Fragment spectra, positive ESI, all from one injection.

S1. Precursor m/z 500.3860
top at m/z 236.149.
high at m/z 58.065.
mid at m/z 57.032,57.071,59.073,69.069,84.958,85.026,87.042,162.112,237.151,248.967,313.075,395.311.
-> Small ions: 69.069 C5H9+, 58.065 C3H8N+, 57.071 C4H9+. It comes off at 7.7 min.

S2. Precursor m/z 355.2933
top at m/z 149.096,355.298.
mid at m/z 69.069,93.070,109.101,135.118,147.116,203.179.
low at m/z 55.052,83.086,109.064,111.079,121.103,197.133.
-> Small ions: 149.096 C10H13O+, 135.118 C10H15+, 109.101 C8H13+, 93.070 C7H9+, 83.086 C6H11+, 69.069 C5H9+. It comes off at 7.8 min.

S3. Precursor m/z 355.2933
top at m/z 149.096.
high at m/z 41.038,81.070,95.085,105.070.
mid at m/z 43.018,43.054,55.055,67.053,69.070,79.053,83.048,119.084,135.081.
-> Small ions: 105.070 C8H9+, 81.070 C6H9+, 79.053 C6H7+, 69.070 C5H9+, 55.055 C4H7+, 43.054 C3H7+, 43.018 C2H3O+, 41.038 C3H5+. Ranked ion formulas (unconfirmed): C20H39N2O3+ (77% of fragment height). It comes off at 7.8 min.

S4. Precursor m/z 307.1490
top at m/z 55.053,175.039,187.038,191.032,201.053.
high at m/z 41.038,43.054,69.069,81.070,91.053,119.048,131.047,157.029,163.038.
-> Ion formula probably C15H24NaO5+. This spectrum alone may not be enough to confirm it. Estimated probability 0.61. It comes off at 7.8 min.
Assigned peaks: m/z 41.038 C3H5+; m/z 43.054 C3H7+; m/z 55.053 C4H7+; m/z 69.069 C5H9+; m/z 81.070 C6H9+; m/z 91.053 C7H7+; m/z 131.047 C7H8NaO+; m/z 163.038 C9H7O3+; m/z 191.032 C8H8NaO4+

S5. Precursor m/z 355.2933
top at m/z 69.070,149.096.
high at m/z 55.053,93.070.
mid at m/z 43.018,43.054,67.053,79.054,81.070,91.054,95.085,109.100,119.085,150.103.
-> Small ions: 119.085 C9H11+, 109.100 C8H13+, 93.070 C7H9+, 91.054 C7H7+, 81.070 C6H9+, 79.054 C6H7+, 69.070 C5H9+, 55.053 C4H7+, 43.054 C3H7+, 43.018 C2H3O+. Ranked ion formulas (unconfirmed): C20H39N2O3+ (89% of fragment height). It comes off at 7.8 min.

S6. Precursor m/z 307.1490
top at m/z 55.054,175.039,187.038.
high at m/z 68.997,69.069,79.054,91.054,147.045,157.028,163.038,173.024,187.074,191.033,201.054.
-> Small ions: 91.054 C7H7+, 79.054 C6H7+, 69.069 C5H9+, 55.054 C4H7+. Often a marker: 91.054 (benzyl or tropylium); isomers are possible. It comes off at 7.8 min.

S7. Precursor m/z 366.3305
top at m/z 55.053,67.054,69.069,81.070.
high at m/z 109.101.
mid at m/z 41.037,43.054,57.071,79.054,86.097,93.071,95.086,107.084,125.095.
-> Small ions: 109.101 C8H13+, 95.086 C7H11+, 86.097 C5H12N+, 81.070 C6H9+, 79.054 C6H7+, 69.069 C5H9+, 67.054 C5H7+, 55.053 C4H7+, 43.054 C3H7+, 41.037 C3H5+. It comes off at 7.8 min.

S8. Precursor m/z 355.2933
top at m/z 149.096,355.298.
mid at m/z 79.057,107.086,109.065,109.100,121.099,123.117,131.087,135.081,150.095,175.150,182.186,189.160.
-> Ranked ion formulas (unconfirmed): C20H39N2O3+ (56% of fragment height). If right, neutral C20H38N2O3, [M+H]+. If C20H39N2O3+: assigned ions: 189.160 C9H21N2O2+, 149.096 C10H13O+, 135.081 C9H11O+, 123.117 C9H15+, 109.100 C8H13+, 109.065 C7H9O+, 107.086 C8H11+. It comes off at 7.8 min.

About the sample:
Source: Penicillium atrosanguineum
MS platform: 6545 Q-TOF LC/MS
Preparation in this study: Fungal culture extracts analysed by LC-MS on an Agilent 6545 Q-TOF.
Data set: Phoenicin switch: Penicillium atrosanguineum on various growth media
